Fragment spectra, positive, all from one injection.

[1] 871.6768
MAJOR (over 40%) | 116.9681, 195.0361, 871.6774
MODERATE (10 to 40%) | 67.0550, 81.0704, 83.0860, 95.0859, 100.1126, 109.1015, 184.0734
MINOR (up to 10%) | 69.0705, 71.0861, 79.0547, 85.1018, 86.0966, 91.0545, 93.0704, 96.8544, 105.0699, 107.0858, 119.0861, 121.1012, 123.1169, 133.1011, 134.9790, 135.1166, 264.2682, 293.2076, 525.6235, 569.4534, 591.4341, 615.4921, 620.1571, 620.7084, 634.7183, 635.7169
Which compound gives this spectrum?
Best ion formula, uncertain: C55H92NaO6+. Retention 17.5 min.

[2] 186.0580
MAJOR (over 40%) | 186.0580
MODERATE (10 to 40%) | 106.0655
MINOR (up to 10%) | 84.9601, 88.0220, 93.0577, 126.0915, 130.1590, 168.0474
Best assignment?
Losses from the precursor: H2O to 168.0474. Best ion formula, uncertain: C8H12NO2S+. Retention 17.5 min.

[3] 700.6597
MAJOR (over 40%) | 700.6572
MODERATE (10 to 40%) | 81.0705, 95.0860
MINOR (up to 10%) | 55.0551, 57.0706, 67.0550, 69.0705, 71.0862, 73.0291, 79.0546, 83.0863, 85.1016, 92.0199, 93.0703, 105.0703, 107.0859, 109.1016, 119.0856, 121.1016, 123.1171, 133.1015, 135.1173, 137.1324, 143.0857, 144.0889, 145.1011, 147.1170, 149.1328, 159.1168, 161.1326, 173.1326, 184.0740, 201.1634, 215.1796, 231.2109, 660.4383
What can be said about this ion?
Tentatively the lipid Cer 44:1;O2 (C44H87NO3, [M+Na]+). This ion alone may not settle the call. Retention 17.6 min.

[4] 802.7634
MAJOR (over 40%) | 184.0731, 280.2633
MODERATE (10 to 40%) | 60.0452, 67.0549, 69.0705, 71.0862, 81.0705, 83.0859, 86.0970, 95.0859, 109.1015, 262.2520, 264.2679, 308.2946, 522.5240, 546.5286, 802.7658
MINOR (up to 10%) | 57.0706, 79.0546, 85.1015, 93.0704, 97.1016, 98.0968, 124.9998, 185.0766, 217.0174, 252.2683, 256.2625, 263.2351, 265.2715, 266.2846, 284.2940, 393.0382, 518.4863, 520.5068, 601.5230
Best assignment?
Fragments with one fitting formula: 95.0859 C7H11+, 86.0970 C5H12N+, 83.0859 C6H11+, 81.0705 C6H9+, 67.0549 C5H7+. Retention 17.6 min.

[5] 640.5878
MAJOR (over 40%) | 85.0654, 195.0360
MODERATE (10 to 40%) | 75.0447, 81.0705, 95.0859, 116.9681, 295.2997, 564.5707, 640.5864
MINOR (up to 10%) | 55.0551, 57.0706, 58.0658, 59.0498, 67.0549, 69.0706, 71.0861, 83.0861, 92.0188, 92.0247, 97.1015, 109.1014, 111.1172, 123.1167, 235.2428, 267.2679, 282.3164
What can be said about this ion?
Best ion formula, uncertain: C39H78NO5+. Retention 17.6 min.

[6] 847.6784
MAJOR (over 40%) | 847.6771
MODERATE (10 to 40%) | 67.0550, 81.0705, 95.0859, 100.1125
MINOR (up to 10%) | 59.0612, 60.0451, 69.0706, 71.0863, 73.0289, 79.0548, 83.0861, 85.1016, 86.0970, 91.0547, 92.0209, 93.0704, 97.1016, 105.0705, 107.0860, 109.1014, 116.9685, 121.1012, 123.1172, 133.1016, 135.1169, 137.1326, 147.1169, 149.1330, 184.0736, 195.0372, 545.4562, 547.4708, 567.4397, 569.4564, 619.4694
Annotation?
Fragments with one fitting formula: 109.1014 C8H13+, 100.1125 C6H14N+, 95.0859 C7H11+, 83.0861 C6H11+, 81.0705 C6H9+. Retention 17.6 min.

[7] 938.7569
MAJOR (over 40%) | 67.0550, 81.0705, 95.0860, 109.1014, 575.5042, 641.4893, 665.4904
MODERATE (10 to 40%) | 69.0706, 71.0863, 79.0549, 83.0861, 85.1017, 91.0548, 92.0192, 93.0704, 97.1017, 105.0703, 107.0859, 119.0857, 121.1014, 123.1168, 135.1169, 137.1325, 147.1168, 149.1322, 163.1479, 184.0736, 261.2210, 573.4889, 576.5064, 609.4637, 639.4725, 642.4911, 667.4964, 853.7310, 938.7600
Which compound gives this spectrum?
Fragments with one fitting formula: 109.1014 C8H13+, 95.0860 C7H11+, 93.0704 C7H9+, 83.0861 C6H11+, 81.0705 C6H9+. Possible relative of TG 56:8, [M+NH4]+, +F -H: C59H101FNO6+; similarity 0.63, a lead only. Retention 17.6 min.

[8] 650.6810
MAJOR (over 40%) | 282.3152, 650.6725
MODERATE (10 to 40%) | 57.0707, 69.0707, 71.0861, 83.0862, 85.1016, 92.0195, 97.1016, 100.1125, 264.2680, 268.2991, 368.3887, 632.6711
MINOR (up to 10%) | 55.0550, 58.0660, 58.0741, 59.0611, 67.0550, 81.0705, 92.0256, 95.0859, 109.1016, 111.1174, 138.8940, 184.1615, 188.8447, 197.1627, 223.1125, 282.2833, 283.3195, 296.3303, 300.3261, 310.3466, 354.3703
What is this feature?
Losses from the precursor: H2O to 632.6711. Fragments with one fitting formula: 100.1125 C6H14N+, 97.1016 C7H13+, 85.1016 C6H13+, 83.0862 C6H11+, 71.0861 C5H11+. Retention 17.7 min.

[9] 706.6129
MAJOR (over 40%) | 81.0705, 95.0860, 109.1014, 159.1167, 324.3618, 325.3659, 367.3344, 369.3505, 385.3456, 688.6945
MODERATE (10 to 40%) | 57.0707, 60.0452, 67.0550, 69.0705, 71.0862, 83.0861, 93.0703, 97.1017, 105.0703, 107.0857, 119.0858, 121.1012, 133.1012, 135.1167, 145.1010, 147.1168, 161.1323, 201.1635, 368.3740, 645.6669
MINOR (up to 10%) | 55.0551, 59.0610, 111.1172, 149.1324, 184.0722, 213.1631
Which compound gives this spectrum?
Composition C47H80NO3+; not identified further. Class: Steroids and steroid derivatives. This scan alone may not settle the call. Retention 17.7 min.

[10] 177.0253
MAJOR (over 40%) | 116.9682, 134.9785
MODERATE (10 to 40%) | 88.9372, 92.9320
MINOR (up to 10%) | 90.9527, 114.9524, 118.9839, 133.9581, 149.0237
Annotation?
Likely inorganic or metal-containing ion. Retention 17.7 min.

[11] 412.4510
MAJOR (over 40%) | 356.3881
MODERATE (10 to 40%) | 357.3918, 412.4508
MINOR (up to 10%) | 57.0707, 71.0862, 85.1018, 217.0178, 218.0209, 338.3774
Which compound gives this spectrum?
Composition C27H58NO+; not identified further. Retention 17.7 min.

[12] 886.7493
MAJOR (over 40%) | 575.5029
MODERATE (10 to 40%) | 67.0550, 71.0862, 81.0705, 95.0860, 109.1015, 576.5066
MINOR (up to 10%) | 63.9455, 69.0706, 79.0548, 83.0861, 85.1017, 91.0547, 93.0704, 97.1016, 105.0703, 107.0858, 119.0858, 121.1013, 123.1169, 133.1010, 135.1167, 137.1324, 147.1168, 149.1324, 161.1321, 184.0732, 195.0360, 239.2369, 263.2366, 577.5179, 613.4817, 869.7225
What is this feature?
Composition C55H100NO7+; not identified further. Retention 17.7 min.

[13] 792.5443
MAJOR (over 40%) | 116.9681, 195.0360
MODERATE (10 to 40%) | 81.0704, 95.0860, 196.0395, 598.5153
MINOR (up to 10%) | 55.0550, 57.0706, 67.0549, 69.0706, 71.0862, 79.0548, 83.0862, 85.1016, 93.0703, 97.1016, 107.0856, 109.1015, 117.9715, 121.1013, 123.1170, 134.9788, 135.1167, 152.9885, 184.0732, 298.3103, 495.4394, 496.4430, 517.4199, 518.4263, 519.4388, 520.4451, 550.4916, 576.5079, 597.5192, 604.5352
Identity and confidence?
Fragments with one fitting formula: 95.0860 C7H11+, 83.0862 C6H11+, 81.0704 C6H9+, 69.0706 C5H9+, 67.0549 C5H7+. Retention 17.7 min.

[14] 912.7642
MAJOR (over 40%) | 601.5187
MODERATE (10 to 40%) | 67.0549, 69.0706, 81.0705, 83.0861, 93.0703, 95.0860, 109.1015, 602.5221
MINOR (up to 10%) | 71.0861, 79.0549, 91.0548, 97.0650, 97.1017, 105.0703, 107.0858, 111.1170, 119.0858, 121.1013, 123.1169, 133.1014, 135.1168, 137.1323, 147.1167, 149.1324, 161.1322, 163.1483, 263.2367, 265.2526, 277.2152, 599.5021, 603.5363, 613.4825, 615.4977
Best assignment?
Best ion formula, uncertain: C57H102NO7+. Retention 17.7 min.

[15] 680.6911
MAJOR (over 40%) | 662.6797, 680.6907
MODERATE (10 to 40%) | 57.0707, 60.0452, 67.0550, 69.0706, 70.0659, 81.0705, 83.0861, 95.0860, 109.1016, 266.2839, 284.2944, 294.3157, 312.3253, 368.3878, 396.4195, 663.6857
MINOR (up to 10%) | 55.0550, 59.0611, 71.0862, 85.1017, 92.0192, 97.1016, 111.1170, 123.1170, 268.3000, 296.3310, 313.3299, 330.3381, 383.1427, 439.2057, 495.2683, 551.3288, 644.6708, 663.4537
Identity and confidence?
Composition C44H90NO3+; not identified further. Retention 17.7 min.

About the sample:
Source: Homo sapiens
Acquired on: Q-Exactive MS
Study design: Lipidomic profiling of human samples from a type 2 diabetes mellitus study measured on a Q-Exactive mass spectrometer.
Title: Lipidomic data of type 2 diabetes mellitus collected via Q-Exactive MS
Keywords: metabolomics
